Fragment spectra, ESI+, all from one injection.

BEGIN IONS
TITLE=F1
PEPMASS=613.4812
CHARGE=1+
55.0544 16 C4H7+
57.0701 16 C4H9+
60.0445 79
67.0542 38 C5H7+
69.0698 25 C5H9+
71.0855 15 C5H11+
79.0541 15 C6H7+
81.0697 57 C6H9+
83.0853 24 C6H11+
93.0697 28 C7H9+
95.0853 58 C7H11+
105.0696 15 C8H9+
107.0853 25 C8H11+
109.1010 36 C8H13+
119.0853 22 C9H11+
121.1009 25
123.1166 14 C9H15+
131.0852 14 C10H11+
133.1009 23 C10H13+
135.1165 20 C10H15+
145.1008 18 C11H13+
147.1165 22 C11H15+
159.1164 21 C12H15+
161.1321 16 C12H17+
173.1319 15 C13H17+
259.2051 19 C18H27O+
264.2679 31
282.2784 41
292.1536 26
300.2888 29
337.2735 14 C21H37O3+
570.4496 21
571.4536 16
594.5802 38
595.5853 21
613.4793 100 C39H65O5+ (precursor)
END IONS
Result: C39H65O5+; most likely C39H66O6 as [M+H-H2O]+. No structure assigned. Likely class: Glycerolipids. A better scan would help confirm this. RT 9.7 min.

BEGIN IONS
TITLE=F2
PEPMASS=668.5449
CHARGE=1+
55.0544 22 C4H7+
57.0701 19 C4H9+
59.0605 24
67.0542 61 C5H7+
69.0698 45 C5H9+
71.0854 26 C5H11+
79.0540 20 C6H7+
81.0697 79 C6H9+
83.0853 38 C6H11+
93.0697 32 C7H9+
95.0853 80 C7H11+
97.1010 36 C7H13+
99.0802 18 C6H11O+
107.0852 38 C8H11+
109.1009 56 C8H13+
121.1009 35
123.1165 19 C9H15+
125.0958 22 C8H13O+
133.1008 19 C10H13+
135.1166 34 C10H15+
147.1164 17 C11H15+
149.1321 20 C11H17+
189.1117 15 C9H17O4+
227.1272 100 C12H19O4+
250.1436 17 C14H20NO3+
277.2159 31 C18H29O2+
313.2190 64
314.2224 38 C21H30O2+•
333.2020 20
337.2730 44 C21H37O3+
338.2758 16
339.2879 73 C21H39O3+
340.2901 14
351.2523 34 C21H35O4+
615.4943 32
633.5079 14 C39H69O6+ (H2O + NH3 lost)
END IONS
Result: Ion formula probably C39H74NO7+. RT 9.7 min.

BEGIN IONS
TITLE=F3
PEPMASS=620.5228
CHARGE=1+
55.0544 14 C4H7+
57.0700 15 C4H9+
67.0542 58 C5H7+
69.0698 36 C5H9+
71.0855 13 C5H11+
79.0540 13 C6H7+
81.0697 95 C6H9+
83.0853 32 C6H11+
93.0697 27 C7H9+
95.0853 100 C7H11+
97.0645 9 C6H9O+
97.1010 23 C7H13+
99.0804 12 C6H11O+
105.0696 10 C8H9+
107.0853 23 C8H11+
109.1010 63 C8H13+
111.1166 10 C8H15+
119.0852 13 C9H11+
121.1008 31
123.1166 37 C9H15+
133.1010 16 C10H13+
135.1166 29 C10H15+
137.1322 21 C10H17+
147.1163 15 C11H15+
149.1322 20 C11H17+
161.1320 14 C12H17+
163.1477 11 C12H19+
173.1320 10 C13H17+
179.1421 9 C12H19O+
238.1791 11 C14H24NO2+
261.2211 11 C18H29O+
277.2155 49 C18H29O2+
279.2310 74 C18H31O2+
297.2422 10 C18H33O3+
306.2789 15 C20H36NO+
620.5316 14
END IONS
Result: C38H70NO5+; most likely C38H66O5 as [M+NH4]+. No structure assigned. RT 9.7 min.

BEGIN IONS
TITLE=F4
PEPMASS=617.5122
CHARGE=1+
55.0544 11 C4H7+
57.0700 10 C4H9+
67.0542 31 C5H7+
69.0698 23 C5H9+
79.0541 10 C6H7+
81.0697 50 C6H9+
83.0853 23 C6H11+
93.0697 20 C7H9+
95.0853 51 C7H11+
97.1010 17 C7H13+
105.0696 10 C8H9+
107.0853 17 C8H11+
109.1010 30 C8H13+
111.1165 7 C8H15+
119.0853 12 C9H11+
121.1009 24
123.1165 17 C9H15+
131.0853 9 C10H11+
133.1009 11 C10H13+
135.1165 19 C10H15+
137.1322 10 C10H17+
145.1008 8 C11H13+
147.1165 10 C11H15+
149.1321 13 C11H17+
151.1478 7 C11H19+
161.1320 9 C12H17+
163.1476 9 C12H19+
173.1320 8 C13H17+
175.1477 7 C13H19+
261.2207 12 C18H29O+
335.2565 8 C21H35O3+
339.2886 12 C21H39O3+
525.4654 8 C36H61O2+ (C3H8O3 lost)
543.4759 7 C36H63O3+ (C3H6O2 lost)
599.5015 16 C39H67O4+ (H2O lost)
617.5129 100 C39H69O5+ (precursor)
END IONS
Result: Ion formula probably C39H69O5+. RT 9.7 min.

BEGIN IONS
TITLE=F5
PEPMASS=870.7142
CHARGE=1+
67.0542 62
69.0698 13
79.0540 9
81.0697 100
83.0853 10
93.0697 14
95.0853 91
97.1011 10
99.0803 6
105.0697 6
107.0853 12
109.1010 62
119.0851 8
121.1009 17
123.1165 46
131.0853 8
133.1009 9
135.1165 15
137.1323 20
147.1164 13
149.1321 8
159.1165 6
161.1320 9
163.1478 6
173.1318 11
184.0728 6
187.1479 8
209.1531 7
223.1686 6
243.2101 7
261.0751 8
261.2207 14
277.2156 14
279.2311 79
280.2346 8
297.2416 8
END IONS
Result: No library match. No confident formula. Fragments with one fitting formula: 173.1318 C13H17+, 163.1478 C12H19+, 161.1320 C12H17+, 159.1165 C12H15+, 149.1321 C11H17+, 147.1164 C11H15+, 137.1323 C10H17+, 135.1165 C10H15+, 133.1009 C10H13+, 131.0853 C10H11+, 123.1165 C9H15+, 119.0851 C9H11+, 109.1010 C8H13+, 107.0853 C8H11+, 105.0697 C8H9+, 99.0803 C6H11O+, 97.1011 C7H13+, 95.0853 C7H11+, 93.0697 C7H9+, 83.0853 C6H11+, 81.0697 C6H9+, 79.0540 C6H7+, 69.0698 C5H9+, 67.0542 C5H7+. RT 9.8 min.

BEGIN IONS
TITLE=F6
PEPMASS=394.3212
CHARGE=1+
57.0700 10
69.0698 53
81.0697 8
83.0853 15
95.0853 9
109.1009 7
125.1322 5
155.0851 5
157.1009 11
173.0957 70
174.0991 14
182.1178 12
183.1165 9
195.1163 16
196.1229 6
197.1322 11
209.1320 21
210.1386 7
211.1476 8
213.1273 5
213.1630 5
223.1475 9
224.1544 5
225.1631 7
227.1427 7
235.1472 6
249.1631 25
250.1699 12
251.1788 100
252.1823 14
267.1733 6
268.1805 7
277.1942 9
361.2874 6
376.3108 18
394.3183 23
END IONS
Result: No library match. No confident formula. Neutral losses: H2O to 376.3108. Fragments with one fitting formula: 157.1009 C12H13+, 155.0851 C12H11+, 125.1322 C9H17+, 109.1009 C8H13+, 95.0853 C7H11+, 83.0853 C6H11+, 81.0697 C6H9+, 69.0698 C5H9+, 57.0700 C4H9+. RT 9.8 min.

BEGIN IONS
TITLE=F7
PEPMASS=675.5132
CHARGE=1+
55.0544 1 C4H7+
57.0700 1 C4H9+
67.0542 4 C5H7+
69.0698 2 C5H9+
74.0963 4
79.0541 2 C6H7+
81.0697 5 C6H9+
83.0853 2 C6H11+
93.0697 2 C7H9+
95.0853 5 C7H11+
97.1011 1 C7H13+
105.0695 1 C8H9+
107.0852 2 C8H11+
109.1010 3 C8H13+
119.0853 1 C9H11+
121.1009 2
123.1166 1 C9H15+
133.1010 2 C10H13+
135.1165 2 C10H15+
147.1162 1 C11H15+
149.1322 1 C11H17+
161.1317 1 C12H17+
163.1478 1 C12H19+
173.1313 1 C13H17+
175.1476 1 C13H19+
243.2107 1 C18H27+
261.2208 1 C18H29O+
277.2159 1 C18H29O2+
335.2563 2 C21H35O3+
337.2722 5 C21H37O3+
338.2757 1
339.2494 12 C18H36NaO4+
340.2523 1
395.2755 5 C21H40NaO5+
612.4696 1
675.5139 100 C39H72NaO7+ (precursor)
END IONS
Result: Ion formula probably C39H72NaO7+. RT 9.8 min.

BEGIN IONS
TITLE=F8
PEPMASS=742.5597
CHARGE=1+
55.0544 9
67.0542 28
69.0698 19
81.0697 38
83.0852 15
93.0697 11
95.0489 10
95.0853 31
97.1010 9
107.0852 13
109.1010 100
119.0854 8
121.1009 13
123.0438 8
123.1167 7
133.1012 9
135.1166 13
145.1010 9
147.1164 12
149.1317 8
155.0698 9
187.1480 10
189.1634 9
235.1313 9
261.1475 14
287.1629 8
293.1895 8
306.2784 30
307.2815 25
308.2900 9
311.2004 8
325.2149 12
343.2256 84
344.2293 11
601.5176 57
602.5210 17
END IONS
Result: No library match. No confident formula. Fragments with one fitting formula: 155.0698 C8H11O3+, 149.1317 C11H17+, 147.1164 C11H15+, 145.1010 C11H13+, 135.1166 C10H15+, 133.1012 C10H13+, 123.1167 C9H15+, 123.0438 C7H7O2+, 119.0854 C9H11+, 109.1010 C8H13+, 107.0852 C8H11+, 97.1010 C7H13+, 95.0853 C7H11+, 95.0489 C6H7O+, 93.0697 C7H9+, 83.0852 C6H11+, 81.0697 C6H9+, 69.0698 C5H9+, 67.0542 C5H7+, 55.0544 C4H7+. RT 9.8 min.

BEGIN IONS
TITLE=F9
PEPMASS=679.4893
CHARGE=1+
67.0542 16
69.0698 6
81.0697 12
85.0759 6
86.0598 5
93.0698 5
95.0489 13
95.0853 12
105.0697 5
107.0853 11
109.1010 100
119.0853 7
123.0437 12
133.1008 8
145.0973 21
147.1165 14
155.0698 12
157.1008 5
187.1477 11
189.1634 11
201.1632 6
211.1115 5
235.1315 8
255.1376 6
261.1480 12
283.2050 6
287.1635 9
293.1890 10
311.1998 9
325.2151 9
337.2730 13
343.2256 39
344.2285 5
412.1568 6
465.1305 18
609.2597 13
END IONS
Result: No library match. No confident formula. Fragments with one fitting formula: 157.1008 C12H13+, 155.0698 C8H11O3+, 147.1165 C11H15+, 145.0973 C6H13N2O2+, 133.1008 C10H13+, 123.0437 C7H7O2+, 119.0853 C9H11+, 109.1010 C8H13+, 107.0853 C8H11+, 95.0853 C7H11+, 95.0489 C6H7O+, 86.0598 C4H8NO+, 85.0759 C4H9N2+, 81.0697 C6H9+, 69.0698 C5H9+, 67.0542 C5H7+. RT 9.8 min.

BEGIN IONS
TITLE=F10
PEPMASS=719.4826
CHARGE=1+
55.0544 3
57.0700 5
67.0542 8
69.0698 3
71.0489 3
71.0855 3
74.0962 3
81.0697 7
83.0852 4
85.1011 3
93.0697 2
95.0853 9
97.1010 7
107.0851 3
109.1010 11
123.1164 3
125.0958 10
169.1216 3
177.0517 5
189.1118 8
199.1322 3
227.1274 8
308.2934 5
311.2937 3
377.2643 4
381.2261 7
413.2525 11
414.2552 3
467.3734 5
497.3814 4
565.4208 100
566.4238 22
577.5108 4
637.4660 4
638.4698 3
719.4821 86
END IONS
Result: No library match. Ranked ion formulas (unconfirmed): C40H67N2O9+ (score 0.38, explains 96%). Fragments with one fitting formula: 125.0958 C8H13O+, 109.1010 C8H13+, 97.1010 C7H13+, 95.0853 C7H11+, 81.0697 C6H9+, 67.0542 C5H7+. RT 9.8 min.

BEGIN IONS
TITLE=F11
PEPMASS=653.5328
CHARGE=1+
55.0544 13 C4H7+
57.0700 17 C4H9+
67.0542 36 C5H7+
69.0698 31 C5H9+
71.0854 17 C5H11+
79.0540 9 C6H7+
81.0697 55 C6H9+
83.0853 30 C6H11+
85.1009 7 C6H13+
91.0538 8 C7H7+
93.0697 15 C7H9+
95.0853 55 C7H11+
97.1009 26 C7H13+
107.0853 12 C8H11+
109.1009 34 C8H13+
111.1166 8 C8H15+
119.0853 100 C9H11+
121.1009 13
123.1165 16 C9H15+
133.1009 14 C10H13+
135.1165 10 C10H15+
137.1321 9 C10H17+
141.1269 9 C9H17O+
147.1165 11 C11H15+
149.1320 7 C11H17+
155.1426 10 C10H19O+
161.1321 8 C12H17+
163.1476 7 C12H19+
245.2258 14 C18H29+
263.2366 15 C18H31O+
299.2572 9 C18H35O3+
337.2725 71 C21H37O3+
338.2761 9
355.2831 38 C21H39O4+
617.5110 28 C39H69O5+ (2 H2O lost)
635.5201 10
END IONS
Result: Ion formula probably C39H73O7+. RT 9.8 min.

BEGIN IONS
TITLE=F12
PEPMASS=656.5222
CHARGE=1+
67.0542 35 C5H7+
69.0698 14 C5H9+
81.0697 65 C6H9+
83.0853 17 C6H11+
93.0697 18 C7H9+
95.0853 65 C7H11+
97.1010 12 C7H13+
107.0853 35 C8H11+
109.1009 97 C8H13+
119.0853 23 C9H11+
121.1009 38
123.0437 70 C7H7O2+
123.1164 14 C9H15+
133.1009 14 C10H13+
135.1165 31 C10H15+
141.0542 12 C7H9O3+
147.1163 12 C11H15+
149.1321 12 C11H17+
173.1169 15 C9H17O3+
185.0958 14 C13H13O+
189.1636 13 C14H21+
191.1790 32 C14H23+
203.1061 19 C13H15O2+
211.1114 11 C15H15O+
221.1162 21 C13H17O3+
225.1267 11 C16H17O+
295.2048 20 C21H27O+
313.2153 31 C21H29O2+
331.2257 33 C21H31O3+
349.2362 44 C21H33O4+
383.2416 37
467.3717 34 C28H51O5+
471.4179 23 C32H55O2+
593.4548 24 C39H61O4+ (C2H9NO lost)
611.4644 100 C39H63O5+ (C2H7N lost)
612.4677 22
END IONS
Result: Ion formula probably C41H70NO5+. This ion alone may not settle the call. RT 9.8 min.

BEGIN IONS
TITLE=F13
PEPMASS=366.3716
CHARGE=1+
55.0544 25 C4H7+
57.0700 56 C4H9+
67.0542 17 C5H7+
69.0698 65 C5H9+
71.0854 41 C5H11+
81.0697 46 C6H9+
83.0853 77 C6H11+
85.1010 22 C6H13+
86.0598 11 C4H8NO+
93.0697 13 C7H9+
95.0853 47 C7H11+
97.0646 16 C6H9O+
97.1010 67 C7H13+
100.0754 21 C5H10NO+
107.0853 17 C8H11+
109.1009 33 C8H13+
111.0801 17 C7H11O+
111.1165 35 C8H15+
114.0910 24 C6H12NO+
121.1009 28
123.1166 18 C9H15+
125.0958 13 C8H13O+
125.1322 10 C9H17+
128.1067 14 C7H14NO+
135.1165 32 C10H15+
137.1322 9 C10H17+
139.1113 11 C9H15O+
142.1223 8 C8H16NO+
149.1321 24 C11H17+
153.1270 7 C10H17O+
156.1378 7 C9H18NO+
163.1477 17 C12H19+
177.1632 8 C13H21+
331.3349 26 C24H43+ (H2O + NH3 lost)
349.3455 41 C24H45O+ (NH3 lost)
366.3717 100 C24H48NO+ (precursor)
END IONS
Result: C24H48NO+; most likely C24H47NO as [M+H]+. No structure assigned. Likely class: Fatty Acyls. RT 9.8 min.

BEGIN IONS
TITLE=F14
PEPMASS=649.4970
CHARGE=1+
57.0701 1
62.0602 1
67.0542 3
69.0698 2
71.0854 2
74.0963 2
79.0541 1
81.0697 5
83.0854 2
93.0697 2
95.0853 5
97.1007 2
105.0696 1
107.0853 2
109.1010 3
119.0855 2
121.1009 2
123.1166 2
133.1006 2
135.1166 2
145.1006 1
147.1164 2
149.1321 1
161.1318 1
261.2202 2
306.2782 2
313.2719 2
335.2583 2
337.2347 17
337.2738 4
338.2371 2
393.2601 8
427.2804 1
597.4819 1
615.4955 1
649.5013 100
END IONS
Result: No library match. No confident formula. Fragments with one fitting formula: 161.1318 C12H17+, 149.1321 C11H17+, 147.1164 C11H15+, 145.1006 C11H13+, 135.1166 C10H15+, 133.1006 C10H13+, 123.1166 C9H15+, 119.0855 C9H11+, 109.1010 C8H13+, 107.0853 C8H11+, 105.0696 C8H9+, 97.1007 C7H13+, 95.0853 C7H11+, 93.0697 C7H9+, 83.0854 C6H11+, 81.0697 C6H9+, 79.0541 C6H7+, 74.0963 C4H12N+, 71.0854 C5H11+, 69.0698 C5H9+, 67.0542 C5H7+, 62.0602 C2H8NO+, 57.0701 C4H9+. RT 9.8 min.

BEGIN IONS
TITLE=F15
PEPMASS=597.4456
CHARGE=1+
55.0544 3
57.0701 4 C4H9+
67.0542 10 C5H7+
69.0698 6 C5H9+
71.0855 3
79.0540 5 C6H7+
81.0697 18 C6H9+
83.0853 4 C6H11+
93.0697 10 C7H9+
95.0853 15 C7H11+
105.0696 3
107.0851 6 C8H11+
109.1009 8 C8H13+
119.0853 4 C9H11+
121.1009 5
123.1167 4
131.0853 2
133.1007 5 C10H13+
135.1165 6 C10H15+
145.1009 3
147.1167 3
149.1323 3
159.1165 3
161.1320 4
170.1535 11
175.1478 2
184.1691 13
192.1378 4
200.1640 2
264.1218 7
282.1328 7
282.2785 2
317.2081 19 C18H30NaO3+
319.2234 100 C18H32NaO3+
320.2269 9
597.4520 49 C36H62NaO5+ (precursor)
END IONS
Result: Ion formula probably C36H62NaO5+. A better scan would help confirm this. RT 9.8 min.

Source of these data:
Organism: Alternaria
Instrument: Q Exactive
Study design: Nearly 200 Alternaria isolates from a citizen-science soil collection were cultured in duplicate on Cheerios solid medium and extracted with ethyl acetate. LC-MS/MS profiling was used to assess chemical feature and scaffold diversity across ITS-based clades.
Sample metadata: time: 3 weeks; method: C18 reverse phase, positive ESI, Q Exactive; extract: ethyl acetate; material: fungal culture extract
Project: Chemical and Genetic Fungal Diversity
Keywords: LCMS, ALTERNARIA
MassIVE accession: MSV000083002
